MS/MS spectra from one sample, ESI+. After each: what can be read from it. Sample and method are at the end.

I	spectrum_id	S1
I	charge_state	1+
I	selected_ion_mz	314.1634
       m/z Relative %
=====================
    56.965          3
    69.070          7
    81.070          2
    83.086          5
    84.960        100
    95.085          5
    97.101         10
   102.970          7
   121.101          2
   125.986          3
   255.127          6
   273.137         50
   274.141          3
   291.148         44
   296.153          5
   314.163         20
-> Fragments with one fitting formula: 97.101 C7H13+, 95.085 C7H11+, 69.070 C5H9+. Retention 4.9 min.

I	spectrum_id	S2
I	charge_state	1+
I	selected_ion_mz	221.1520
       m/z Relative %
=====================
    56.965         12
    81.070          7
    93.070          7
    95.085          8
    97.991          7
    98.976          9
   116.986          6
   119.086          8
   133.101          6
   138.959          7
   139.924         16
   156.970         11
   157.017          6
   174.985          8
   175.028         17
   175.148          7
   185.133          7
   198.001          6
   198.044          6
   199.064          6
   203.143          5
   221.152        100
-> Ion formula probably C12H22NaO2+. This ion alone may not settle the call. Retention 4.9 min.

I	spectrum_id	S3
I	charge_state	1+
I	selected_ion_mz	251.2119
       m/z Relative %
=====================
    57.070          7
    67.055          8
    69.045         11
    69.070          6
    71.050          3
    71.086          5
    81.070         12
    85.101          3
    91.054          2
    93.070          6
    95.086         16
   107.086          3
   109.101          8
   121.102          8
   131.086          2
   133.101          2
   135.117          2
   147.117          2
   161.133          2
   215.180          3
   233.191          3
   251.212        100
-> Candidate ion formulas, none certain: C15H27N2O+ (score 0.74, explains 93%). The first would be C15H26N2O as [M+H]+. Assuming C15H27N2O+: fragments: 161.133 C12H17+, 147.117 C11H15+, 135.117 C10H15+, 133.101 C10H13+, 131.086 C10H11+, 121.102 C9H13+, 109.101 C8H13+, 107.086 C8H11+, 95.086 C7H11+, 93.070 C7H9+, 91.054 C7H7+, 85.101 C6H13+, 81.070 C6H9+, 71.086 C5H11+, 69.070 C5H9+, 69.045 C3H5N2+, 67.055 C5H7+, 57.070 C4H9+. Retention 4.9 min.

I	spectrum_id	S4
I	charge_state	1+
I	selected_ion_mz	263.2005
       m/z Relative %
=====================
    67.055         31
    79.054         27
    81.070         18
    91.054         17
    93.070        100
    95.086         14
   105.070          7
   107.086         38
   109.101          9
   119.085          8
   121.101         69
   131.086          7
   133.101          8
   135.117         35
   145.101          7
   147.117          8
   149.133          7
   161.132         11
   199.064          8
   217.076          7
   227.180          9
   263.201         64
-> A weak lead: FA 17:3;O, C17H28O3, [M+H-H2O]+. (p = 0.56). Retention 4.9 min.
Peaks: 263.201 C17H27O2+ precursor; 227.180 C17H23+ (2 H2O lost); 161.132 C12H17+; 149.133 C11H17+; 147.117 C11H15+; 145.101 C11H13+; 135.117 C10H15+; 133.101 C10H13+; 131.086 C10H11+; 121.101 C9H13+; 119.085 C9H11+; 109.101 C8H13+; 107.086 C8H11+; 105.070 C8H9+; 95.086 C7H11+; 93.070 C7H9+; 91.054 C7H7+; 81.070 C6H9+; 79.054 C6H7+; 67.055 C5H7+

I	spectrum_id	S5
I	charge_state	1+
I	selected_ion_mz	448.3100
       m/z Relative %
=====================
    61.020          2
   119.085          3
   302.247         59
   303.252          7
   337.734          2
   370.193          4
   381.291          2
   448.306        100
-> Fragments with one fitting formula: 119.085 C9H11+. Candidate ion formulas, none certain: C23H46NO5S+ (score 0.09, explains 66%). Retention 5.0 min.

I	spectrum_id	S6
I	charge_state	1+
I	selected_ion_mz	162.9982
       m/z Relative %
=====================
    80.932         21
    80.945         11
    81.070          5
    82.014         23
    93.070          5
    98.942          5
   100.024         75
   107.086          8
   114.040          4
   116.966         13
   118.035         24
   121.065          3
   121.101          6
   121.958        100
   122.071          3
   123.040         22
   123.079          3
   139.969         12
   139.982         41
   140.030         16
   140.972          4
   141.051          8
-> Unknown. Retention 5.0 min.

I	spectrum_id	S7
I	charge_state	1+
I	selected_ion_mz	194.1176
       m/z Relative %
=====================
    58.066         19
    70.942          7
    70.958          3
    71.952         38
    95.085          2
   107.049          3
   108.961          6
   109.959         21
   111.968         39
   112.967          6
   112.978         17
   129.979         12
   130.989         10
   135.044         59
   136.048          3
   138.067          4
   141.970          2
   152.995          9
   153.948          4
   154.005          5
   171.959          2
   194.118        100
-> C11H16NO2+; most likely C11H16NO2 as [M]+. No structure assigned. Retention 5.0 min.

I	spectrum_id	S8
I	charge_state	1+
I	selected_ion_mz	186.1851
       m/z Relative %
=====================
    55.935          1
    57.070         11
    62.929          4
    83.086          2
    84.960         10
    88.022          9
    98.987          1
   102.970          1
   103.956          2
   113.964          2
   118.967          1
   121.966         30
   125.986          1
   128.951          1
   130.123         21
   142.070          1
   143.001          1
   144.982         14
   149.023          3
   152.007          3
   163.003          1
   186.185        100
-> Ion formula probably C11H24NO+. Retention 5.0 min.

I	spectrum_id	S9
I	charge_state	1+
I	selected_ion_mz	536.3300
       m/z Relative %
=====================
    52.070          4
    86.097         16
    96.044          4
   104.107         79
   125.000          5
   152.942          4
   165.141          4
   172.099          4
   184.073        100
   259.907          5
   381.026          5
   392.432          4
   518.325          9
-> Fragments with one fitting formula: 104.107 C5H14NO+, 86.097 C5H12N+. Often a marker: 104.107 (choline); isomers are possible. Candidate ion formulas, none certain: C24H52NNaO8P+ (score 0.19, explains 70%). Retention 5.0 min.

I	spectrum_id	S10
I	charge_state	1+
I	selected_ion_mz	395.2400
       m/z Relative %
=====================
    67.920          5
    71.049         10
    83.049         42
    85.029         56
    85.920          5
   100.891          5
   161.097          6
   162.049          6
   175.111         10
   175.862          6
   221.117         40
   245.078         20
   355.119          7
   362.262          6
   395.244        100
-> Fragments with one fitting formula: 85.029 C4H5O2+, 83.049 C5H7O+, 71.049 C4H7O+. Retention 5.0 min.

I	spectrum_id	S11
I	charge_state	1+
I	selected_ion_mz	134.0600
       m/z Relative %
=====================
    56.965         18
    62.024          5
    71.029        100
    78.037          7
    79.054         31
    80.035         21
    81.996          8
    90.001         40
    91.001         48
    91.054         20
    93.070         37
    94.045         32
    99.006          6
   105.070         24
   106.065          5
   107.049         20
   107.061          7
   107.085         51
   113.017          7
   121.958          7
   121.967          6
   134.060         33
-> Ion formula probably C8H8NO+. Some main peaks are unassigned, so the spectrum may be mixed. Retention 5.0 min.

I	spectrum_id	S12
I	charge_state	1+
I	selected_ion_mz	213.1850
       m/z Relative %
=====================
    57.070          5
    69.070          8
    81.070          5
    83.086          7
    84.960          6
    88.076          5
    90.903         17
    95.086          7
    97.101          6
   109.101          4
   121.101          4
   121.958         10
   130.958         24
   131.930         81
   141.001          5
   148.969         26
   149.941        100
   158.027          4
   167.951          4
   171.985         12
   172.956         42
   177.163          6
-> Ion formula probably C13H25O2+. Some main peaks are unassigned, so the spectrum may be mixed. Retention 5.0 min.

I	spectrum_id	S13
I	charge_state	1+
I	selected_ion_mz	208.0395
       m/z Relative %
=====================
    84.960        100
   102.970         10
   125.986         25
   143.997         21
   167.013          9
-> Probably not a sample metabolite as such: calcium adduct ion, CaC7H10N3O2+. (p = 0.80). Retention 5.0 min.

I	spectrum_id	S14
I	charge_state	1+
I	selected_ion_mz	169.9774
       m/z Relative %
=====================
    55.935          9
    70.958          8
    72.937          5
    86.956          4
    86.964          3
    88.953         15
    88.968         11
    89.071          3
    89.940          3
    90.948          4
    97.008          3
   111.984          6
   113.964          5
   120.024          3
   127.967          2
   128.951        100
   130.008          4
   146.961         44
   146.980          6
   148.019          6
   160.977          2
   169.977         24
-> Reads as inorganic or metal-containing ion. (p = 0.80). Retention 5.1 min.

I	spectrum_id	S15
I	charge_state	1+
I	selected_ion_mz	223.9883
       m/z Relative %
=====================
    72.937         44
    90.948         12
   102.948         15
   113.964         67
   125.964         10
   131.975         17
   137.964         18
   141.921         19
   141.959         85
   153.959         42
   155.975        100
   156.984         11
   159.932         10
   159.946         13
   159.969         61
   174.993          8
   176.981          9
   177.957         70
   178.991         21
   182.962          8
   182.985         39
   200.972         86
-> Reads as inorganic or metal-containing ion. (p = 0.80). Retention 5.1 min.

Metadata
Source: Mus musculus
Instrument: Q Exactive
Material: serum
Treatment: sleep deprivation
Extract: methanol-water (4:1)
Strain: C57BL/6N
Method: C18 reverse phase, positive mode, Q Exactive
Data set: ONR Primary - plasma
Accession: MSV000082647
